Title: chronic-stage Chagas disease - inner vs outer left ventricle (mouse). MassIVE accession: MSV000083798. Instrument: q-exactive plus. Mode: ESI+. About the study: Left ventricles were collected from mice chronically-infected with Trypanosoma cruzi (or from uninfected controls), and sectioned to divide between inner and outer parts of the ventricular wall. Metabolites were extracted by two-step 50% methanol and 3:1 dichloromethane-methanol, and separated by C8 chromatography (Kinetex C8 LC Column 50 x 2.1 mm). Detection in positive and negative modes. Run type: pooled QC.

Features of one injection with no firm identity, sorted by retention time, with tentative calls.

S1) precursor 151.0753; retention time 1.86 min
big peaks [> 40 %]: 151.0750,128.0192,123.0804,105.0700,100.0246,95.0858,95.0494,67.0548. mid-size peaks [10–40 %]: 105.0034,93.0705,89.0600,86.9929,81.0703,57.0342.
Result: Ion formula C9H11O2+; adduct and structure open.
Peaks: m/z 151.0750 C9H11O2+ precursor; m/z 123.0804 C8H11O+ loss of CO; m/z 105.0700 C8H9+ loss of CH2O2; m/z 95.0858 C7H11+ loss of C2O2; m/z 95.0494 C6H7O+ loss of C3H4O; m/z 93.0705 C7H9+ loss of C2H2O2; m/z 81.0703 C6H9+ loss of C3H2O2; m/z 67.0548 C5H7+ loss of C4H4O2; m/z 57.0342 C3H5O+ loss of C6H6O

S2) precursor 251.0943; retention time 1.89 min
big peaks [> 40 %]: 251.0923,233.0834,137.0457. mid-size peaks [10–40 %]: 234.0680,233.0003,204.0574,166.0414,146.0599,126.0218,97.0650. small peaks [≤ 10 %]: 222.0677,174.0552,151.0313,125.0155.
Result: Losses from the precursor: NH3 to 234.0680, H2O to 233.0834. Small ions: 97.0650 C6H9O+.

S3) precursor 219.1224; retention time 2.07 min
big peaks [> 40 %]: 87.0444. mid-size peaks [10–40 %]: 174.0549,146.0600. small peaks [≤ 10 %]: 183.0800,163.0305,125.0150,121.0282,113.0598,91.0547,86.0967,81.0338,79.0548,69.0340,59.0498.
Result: Ion formula probably C10H19O5+.
Peaks: m/z 121.0282 C7H5O2+ loss of C3H14O3; m/z 113.0598 C6H9O2+; m/z 91.0547 C7H7+; m/z 87.0444 C4H7O2+; m/z 81.0338 C5H5O+; m/z 79.0548 C6H7+; m/z 69.0340 C4H5O+; m/z 59.0498 C3H7O+

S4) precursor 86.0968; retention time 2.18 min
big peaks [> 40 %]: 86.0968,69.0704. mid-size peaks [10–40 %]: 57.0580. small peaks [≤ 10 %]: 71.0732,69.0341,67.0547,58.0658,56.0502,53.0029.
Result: Ion C5H12N+, likely [M+H]+ of C5H11N; structure open.
Peaks: m/z 86.0968 C5H12N+ precursor; m/z 69.0704 C5H9+ loss of NH3; m/z 58.0658 C3H8N+ loss of C2H4; m/z 56.0502 C3H6N+ loss of C2H6

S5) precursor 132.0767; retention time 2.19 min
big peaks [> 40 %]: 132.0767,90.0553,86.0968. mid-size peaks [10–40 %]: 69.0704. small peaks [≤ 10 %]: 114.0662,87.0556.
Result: Ion formula C4H10N3O2+; adduct and structure open.

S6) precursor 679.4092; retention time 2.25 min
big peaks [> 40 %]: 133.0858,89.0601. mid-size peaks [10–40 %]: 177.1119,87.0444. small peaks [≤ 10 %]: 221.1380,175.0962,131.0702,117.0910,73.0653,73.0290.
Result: [M+H]+ of C30H62O16, probably HO-PEG15-OH, OCCOCCOCCOCCOCCOCCOCCOCCOCCOCCOCCOCCOCCOCCOCCO. Likely class: Organooxygen compounds.
Peaks: m/z 131.0702 C6H11O3+; m/z 89.0601 C4H9O2+; m/z 87.0444 C4H7O2+
Ranked candidates for C30H62O16 [M+H]+: HO-PEG15-OH, OCCOCCOCCOCCOCCOCCOCCOCCOCCOCCOCCOCCOCCOCCOCCO 86%; not listed 14%

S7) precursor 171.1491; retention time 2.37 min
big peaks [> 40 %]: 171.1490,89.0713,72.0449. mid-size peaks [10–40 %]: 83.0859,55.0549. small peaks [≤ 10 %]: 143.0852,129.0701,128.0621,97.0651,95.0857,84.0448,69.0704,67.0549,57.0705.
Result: Ion C9H19N2O+, likely [M+H]+ of C9H18N2O; structure open.
Peaks: m/z 171.1490 C9H19N2O+ precursor; m/z 97.0651 C6H9O+ loss of C3H10N2; m/z 95.0857 C7H11+ loss of C2H8N2O; m/z 89.0713 C3H9N2O+ loss of C6H10; m/z 84.0448 C4H6NO+ loss of C5H13N; m/z 83.0859 C6H11+ loss of C3H8N2O; m/z 72.0449 C3H6NO+ loss of C6H13N; m/z 69.0704 C5H9+; m/z 67.0549 C5H7+; m/z 57.0705 C4H9+; m/z 55.0549 C4H7+
Ranked candidates for C9H18N2O [M+H]+: 3-Cyclohexyl-1,1-dimethylurea, CN(C)C(=O)NC1CCCCC1 48%; not listed 52%

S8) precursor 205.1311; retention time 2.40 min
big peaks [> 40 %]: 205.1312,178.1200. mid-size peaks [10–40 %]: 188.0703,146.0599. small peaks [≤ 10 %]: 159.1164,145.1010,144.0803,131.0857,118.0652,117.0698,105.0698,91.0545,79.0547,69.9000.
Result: Ion formula probably C10H18N2NaO+.
Peaks: m/z 205.1312 C10H18N2NaO+ precursor; m/z 178.1200 C9H17NNaO+ loss of HCN; m/z 131.0857 C10H11+ loss of H7N2NaO; m/z 118.0652 C8H8N+ loss of C2H10NNaO; m/z 117.0698 C9H9+ loss of CH9N2NaO; m/z 105.0698 C8H9+; m/z 91.0545 C7H7+; m/z 79.0547 C6H7+

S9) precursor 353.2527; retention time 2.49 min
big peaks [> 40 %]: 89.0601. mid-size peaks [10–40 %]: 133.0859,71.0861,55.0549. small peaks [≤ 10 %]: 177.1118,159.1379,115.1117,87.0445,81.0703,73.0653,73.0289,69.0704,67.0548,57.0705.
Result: Ion formula probably C17H37O7+.
Peaks: m/z 159.1379 C9H19O2+; m/z 115.1117 C7H15O+; m/z 89.0601 C4H9O2+; m/z 87.0445 C4H7O2+; m/z 81.0703 C6H9+; m/z 73.0653 C4H9O+; m/z 73.0289 C3H5O2+; m/z 71.0861 C5H11+; m/z 69.0704 C5H9+; m/z 57.0705 C4H9+; m/z 55.0549 C4H7+
Ranked candidates for C17H36O7 [M+H]+: CCCCCOCCOCCOCCOCCOCCOCCO 14%; not listed 86%

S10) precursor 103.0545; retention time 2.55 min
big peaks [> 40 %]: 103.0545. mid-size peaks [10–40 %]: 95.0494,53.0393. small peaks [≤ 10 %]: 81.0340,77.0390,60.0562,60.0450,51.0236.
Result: Ion formula C8H7+; adduct and structure open. May be an in-source fragment.

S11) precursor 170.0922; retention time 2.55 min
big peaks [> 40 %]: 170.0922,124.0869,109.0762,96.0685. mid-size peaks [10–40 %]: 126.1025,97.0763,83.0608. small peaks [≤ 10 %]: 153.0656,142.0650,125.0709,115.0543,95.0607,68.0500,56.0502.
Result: [M+H]+ of C7H11N3O2; best candidate, uncertain: 3-methylhistidine, Cn1cncc1CC(N)C(=O)O. Likely class: Carboxylic acids and derivatives.
Peaks: m/z 170.0922 C7H12N3O2+ precursor; m/z 126.1025 C6H12N3+ loss of CO2; m/z 125.0709 C6H9N2O+ loss of CH3NO; m/z 124.0869 C6H10N3+ loss of CH2O2; m/z 109.0762 C6H9N2+ loss of CH3NO2; m/z 97.0763 C5H9N2+ loss of C2H3NO2; m/z 95.0607 C5H7N2+ loss of C2H5NO2; m/z 83.0608 C4H7N2+ loss of C3H5NO2; m/z 68.0500 C4H6N+
Ranked candidates for C7H11N3O2 [M+H]+: 3-methylhistidine, Cn1cncc1CC(N)C(=O)O 59%; 1-Methyl-L-histidine, Cn1cnc(CC(N)C(=O)O)c1 19%; not listed 22%

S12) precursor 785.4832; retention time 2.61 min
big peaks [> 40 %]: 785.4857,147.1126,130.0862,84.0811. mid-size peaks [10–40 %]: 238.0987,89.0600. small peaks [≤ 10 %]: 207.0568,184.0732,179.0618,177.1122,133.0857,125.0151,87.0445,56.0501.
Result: Small ions: 147.1126 C6H15N2O2+, 89.0600 C4H9O2+, 84.0811 C5H10N+. Often a marker: 89.0600 (polyethylene glycol unit), 84.0811 (lysine or pipecolate immonium); isomers are possible.

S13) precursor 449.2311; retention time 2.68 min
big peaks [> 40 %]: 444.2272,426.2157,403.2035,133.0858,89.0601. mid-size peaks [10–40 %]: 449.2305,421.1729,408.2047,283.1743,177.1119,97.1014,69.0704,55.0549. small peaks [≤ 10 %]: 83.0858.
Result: Small ions: 97.1014 C7H13+, 89.0601 C4H9O2+, 83.0858 C6H11+, 69.0704 C5H9+, 55.0549 C4H7+. Often a marker: 89.0601 (polyethylene glycol unit); isomers are possible.

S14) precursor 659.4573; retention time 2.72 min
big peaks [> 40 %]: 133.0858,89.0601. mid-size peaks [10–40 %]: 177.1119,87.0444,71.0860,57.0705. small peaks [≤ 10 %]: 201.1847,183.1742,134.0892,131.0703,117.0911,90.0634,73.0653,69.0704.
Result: [M+H]+ of C32H66O13; a weak lead is CCCCCCCCOCCOCCOCCOCCOCCOCCOCCOCCOCCOCCOCCOCCO or something close to it. Likely class: Organooxygen compounds.
Peaks: m/z 183.1742 C12H23O+; m/z 117.0911 C6H13O2+; m/z 89.0601 C4H9O2+; m/z 87.0444 C4H7O2+; m/z 73.0653 C4H9O+; m/z 71.0860 C5H11+; m/z 69.0704 C5H9+; m/z 57.0705 C4H9+
Ranked candidates for C32H66O13 [M+H]+: CCCCCCCCOCCOCCOCCOCCOCCOCCOCCOCCOCCOCCOCCOCCO 32%; not listed 68%

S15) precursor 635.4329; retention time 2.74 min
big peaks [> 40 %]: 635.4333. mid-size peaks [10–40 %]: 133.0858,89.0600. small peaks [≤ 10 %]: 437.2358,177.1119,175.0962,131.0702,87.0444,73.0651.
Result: Ion C31H64NaO11+, likely [M+Na]+ of C31H64O11; structure open. Another ion of the same compound would help confirm this.
Peaks: m/z 635.4333 C31H64NaO11+ precursor; m/z 437.2358 C18H38NaO10+; m/z 89.0600 C4H9O2+; m/z 87.0444 C4H7O2+

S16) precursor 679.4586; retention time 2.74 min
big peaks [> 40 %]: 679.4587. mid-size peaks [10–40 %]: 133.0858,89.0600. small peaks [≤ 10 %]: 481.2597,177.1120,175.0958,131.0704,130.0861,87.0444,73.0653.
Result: [M+Na]+ of C33H68O12; a weak lead is CCCCCCCCCCCOCCOCCOCCOCCOCCOCCOCCOCCOCCOCCOCCO or something close to it. Likely class: Organooxygen compounds. Another ion of the same compound would help confirm this.
Peaks: m/z 679.4587 C33H68NaO12+ precursor; m/z 131.0704 C6H11O3+; m/z 89.0600 C4H9O2+; m/z 87.0444 C4H7O2+

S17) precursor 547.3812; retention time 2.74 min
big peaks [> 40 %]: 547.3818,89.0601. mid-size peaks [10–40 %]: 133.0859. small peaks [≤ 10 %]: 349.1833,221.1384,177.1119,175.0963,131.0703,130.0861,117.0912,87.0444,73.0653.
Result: Ion formula probably C27H56NaO9+. Another ion of the same compound would help confirm this.
Peaks: m/z 547.3818 C27H56NaO9+ precursor; m/z 89.0601 C4H9O2+; m/z 87.0444 C4H7O2+

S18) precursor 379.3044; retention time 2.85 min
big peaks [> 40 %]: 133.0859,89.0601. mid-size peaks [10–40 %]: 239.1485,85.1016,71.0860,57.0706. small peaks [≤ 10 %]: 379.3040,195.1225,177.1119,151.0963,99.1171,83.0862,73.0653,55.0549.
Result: [M+H]+ of C20H42O6; a weak lead is 2-[2-[2-[2-(2-decoxyethoxy)ethoxy]ethoxy]ethoxy]ethanol, CCCCCCCCCCOCCOCCOCCOCCOCCO or something close to it. Likely class: Organooxygen compounds.
Peaks: m/z 379.3040 C20H43O6+ precursor; m/z 239.1485 C10H23O6+; m/z 195.1225 C8H19O5+; m/z 151.0963 C6H15O4+; m/z 89.0601 C4H9O2+; m/z 85.1016 C6H13+; m/z 71.0860 C5H11+; m/z 57.0706 C4H9+
Ranked candidates for C20H42O6 [M+H]+: 2-[2-[2-[2-(2-decoxyethoxy)ethoxy]ethoxy]ethoxy]ethanol, CCCCCCCCCCOCCOCCOCCOCCOCCO 63%; CCCCCCC(C)CCOCCOCCOCCOCCOCCO 3%; not listed 34%

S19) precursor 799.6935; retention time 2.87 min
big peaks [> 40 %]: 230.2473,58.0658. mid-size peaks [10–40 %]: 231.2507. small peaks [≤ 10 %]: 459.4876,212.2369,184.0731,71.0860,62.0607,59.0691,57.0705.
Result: Small ions: 62.0607 C2H8NO+, 58.0658 C3H8N+.

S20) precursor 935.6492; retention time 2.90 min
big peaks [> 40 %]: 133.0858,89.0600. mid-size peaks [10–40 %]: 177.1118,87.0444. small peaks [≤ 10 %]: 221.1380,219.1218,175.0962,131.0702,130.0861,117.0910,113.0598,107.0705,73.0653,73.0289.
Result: Ion formula probably C46H95O18+. Another ion of the same compound would help confirm this.
Peaks: m/z 175.0962 C8H15O4+; m/z 131.0702 C6H11O3+; m/z 89.0600 C4H9O2+; m/z 87.0444 C4H7O2+

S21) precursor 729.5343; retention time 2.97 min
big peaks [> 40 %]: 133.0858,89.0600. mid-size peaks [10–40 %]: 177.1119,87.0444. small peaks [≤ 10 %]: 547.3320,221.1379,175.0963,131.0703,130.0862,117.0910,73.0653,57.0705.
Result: Ion formula probably C37H77O13+. Likely class: Organooxygen compounds.
Peaks: m/z 89.0600 C4H9O2+; m/z 87.0444 C4H7O2+

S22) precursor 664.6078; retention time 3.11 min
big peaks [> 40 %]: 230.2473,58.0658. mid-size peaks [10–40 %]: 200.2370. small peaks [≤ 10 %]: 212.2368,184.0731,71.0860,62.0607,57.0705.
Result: Small ions: 62.0607 C2H8NO+, 58.0658 C3H8N+.

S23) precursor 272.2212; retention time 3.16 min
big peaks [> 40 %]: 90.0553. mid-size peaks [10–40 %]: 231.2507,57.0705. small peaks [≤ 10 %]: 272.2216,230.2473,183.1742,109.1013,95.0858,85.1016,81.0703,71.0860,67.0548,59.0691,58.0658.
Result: Ion C15H30NO3+, likely [M+H]+ of C15H29NO3; structure open. Likely class: Carboxylic acids and derivatives.
Peaks: m/z 272.2216 C15H30NO3+ precursor; m/z 95.0858 C7H11+; m/z 90.0553 C3H8NO2+; m/z 71.0860 C5H11+; m/z 58.0658 C3H8N+; m/z 57.0705 C4H9+
Ranked candidates for C15H29NO3 [M+H]+: 2-(dodecanoylamino)propanoic acid, CCCCCCCCCCCC(=O)NC(C)C(=O)O 30%; N-Dodecanoyl-N-methylglycine, CCCCCCCCCCCC(=O)N(C)CC(=O)O 13%; not listed 57%

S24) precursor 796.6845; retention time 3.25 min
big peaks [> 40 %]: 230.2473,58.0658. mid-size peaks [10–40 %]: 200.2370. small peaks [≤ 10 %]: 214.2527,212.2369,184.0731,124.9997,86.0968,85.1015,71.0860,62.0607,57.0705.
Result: Small ions: 62.0607 C2H8NO+, 58.0658 C3H8N+.

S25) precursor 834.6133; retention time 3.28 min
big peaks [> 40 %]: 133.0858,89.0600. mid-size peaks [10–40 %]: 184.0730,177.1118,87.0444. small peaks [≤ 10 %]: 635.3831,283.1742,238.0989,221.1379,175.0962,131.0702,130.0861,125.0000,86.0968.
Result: [M+NH4]+ of C41H84O15; a weak lead is CCCCCCCCCCCCCOCCOCCOCCOCCOCCOCCOCCOCCOCCOCCOCCOCCOCCOCCO or something close to it.
Peaks: m/z 635.3831 C28H59O15+; m/z 221.1379 C10H21O5+; m/z 184.0730 C9H12O4+•; m/z 175.0962 C8H15O4+; m/z 131.0702 C6H11O3+; m/z 89.0600 C4H9O2+; m/z 87.0444 C4H7O2+
Ranked candidates for C41H84O15 [M+NH4]+: CCCCCCCCCCCCCOCCOCCOCCOCCOCCOCCOCCOCCOCCOCCOCCOCCOCCOCCO 65%; not listed 35%

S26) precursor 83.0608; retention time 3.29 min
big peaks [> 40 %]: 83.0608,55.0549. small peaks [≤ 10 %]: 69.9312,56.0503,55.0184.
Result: Ion C4H7N2+, likely [M+H]+ of C4H6N2; structure open.

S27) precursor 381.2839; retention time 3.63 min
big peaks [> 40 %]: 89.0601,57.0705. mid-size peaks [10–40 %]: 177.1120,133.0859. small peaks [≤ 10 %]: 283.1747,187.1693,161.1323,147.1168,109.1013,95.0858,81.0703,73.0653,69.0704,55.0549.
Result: Ion formula probably C19H41O7+. Likely class: Organooxygen compounds.
Peaks: m/z 283.1747 C12H27O7+ loss of C7H14; m/z 187.1693 C11H23O2+; m/z 161.1323 C12H17+; m/z 147.1168 C11H15+; m/z 109.1013 C8H13+; m/z 95.0858 C7H11+; m/z 89.0601 C4H9O2+; m/z 81.0703 C6H9+; m/z 73.0653 C4H9O+; m/z 69.0704 C5H9+; m/z 57.0705 C4H9+; m/z 55.0549 C4H7+
Ranked candidates for C19H40O7 [M+H]+: CCCCCCCOCCOCCOCCOCCOCCOCCO 30%; CCCCCC(C)OCCOCCOCCOCCOCCOCCO 4%; not listed 66%

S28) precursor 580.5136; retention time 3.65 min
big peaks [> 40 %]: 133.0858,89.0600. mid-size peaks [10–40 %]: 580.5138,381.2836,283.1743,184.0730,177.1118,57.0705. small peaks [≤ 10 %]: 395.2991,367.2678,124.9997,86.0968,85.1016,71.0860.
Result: Ion C32H70NO7+, likely [M+NH4]+ of C32H66O7; structure open. Likely class: Organooxygen compounds.
Peaks: m/z 580.5138 C32H70NO7+ precursor; m/z 395.2991 C20H43O7+; m/z 381.2836 C19H41O7+; m/z 367.2678 C18H39O7+; m/z 283.1743 C12H27O7+; m/z 85.1016 C6H13+; m/z 71.0860 C5H11+; m/z 57.0705 C4H9+
Ranked candidates for C32H66O7 [M+NH4]+: CCCCCCCCCCOCCOCCOCCOCCOCCOCCOCCCCCCCCCC 10%; CCCCCCCCCCCCCCCCCCCCOCCOCCOCCOCCOCCOCCO (in silico) 10%; not listed 80%

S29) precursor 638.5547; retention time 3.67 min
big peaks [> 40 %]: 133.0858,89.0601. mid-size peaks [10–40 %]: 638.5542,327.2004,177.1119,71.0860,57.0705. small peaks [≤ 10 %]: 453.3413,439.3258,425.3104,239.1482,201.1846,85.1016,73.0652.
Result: Ion C35H76NO8+, likely [M+NH4]+ of C35H72O8; structure open. Likely class: Organooxygen compounds.
Peaks: m/z 638.5542 C35H76NO8+ precursor; m/z 453.3413 C23H49O8+; m/z 439.3258 C22H47O8+; m/z 425.3104 C21H45O8+; m/z 327.2004 C14H31O8+; m/z 239.1482 C10H23O6+; m/z 201.1846 C12H25O2+; m/z 85.1016 C6H13+; m/z 73.0652 C4H9O+; m/z 71.0860 C5H11+; m/z 57.0705 C4H9+
Ranked candidates for C35H72O8 [M+NH4]+: CCCCCCCCCCCCCOCCOCCOCCOCCOCCOCCOCCOCCCCCCCC 21%; CCCCCCCCCCCCCCCCCCCCCOCCOCCOCCOCCOCCOCCOCCO (in silico) 4%; not listed 75%
